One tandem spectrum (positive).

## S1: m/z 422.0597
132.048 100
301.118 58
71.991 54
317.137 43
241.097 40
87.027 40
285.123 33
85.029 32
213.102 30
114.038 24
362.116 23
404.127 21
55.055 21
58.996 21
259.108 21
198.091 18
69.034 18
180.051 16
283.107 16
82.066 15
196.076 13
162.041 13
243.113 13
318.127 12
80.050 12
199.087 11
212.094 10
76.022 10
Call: Fragments: 132.048 C5H10NOS+, 87.027 C4H7S+, 71.991 C2H2NS+. Likely 4-Methylthiobutyl glucosinolate, CSCCCCC(=NOS(=O)(=O)O)SC1OC(CO)C(O)C(O)C1O or a close isomer (C12H23NO9S3, [M+H]+). Class: Organooxygen compounds. RT 7.1 min.
Possible structures for C12H23NO9S3 [M+H]+ (probability): 4-Methylthiobutyl glucosinolate, CSCCCCC(=NOS(=O)(=O)O)SC1OC(CO)C(O)C(O)C1O, p=30% | something else, p=70%

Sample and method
Organism: Arabidopsis thaliana
MS platform: Q Exactive
Sample: material: leaves; method: C18 reverse phase, positive ESI, Q Exactive; extract: methanol-water (1:1); treatment: wounding; genotype: sulfotransferase 2a mutant; setting: ambient light; time: 1 h after wounding
Project: Athaliana WT mutant 0-6h positive mode
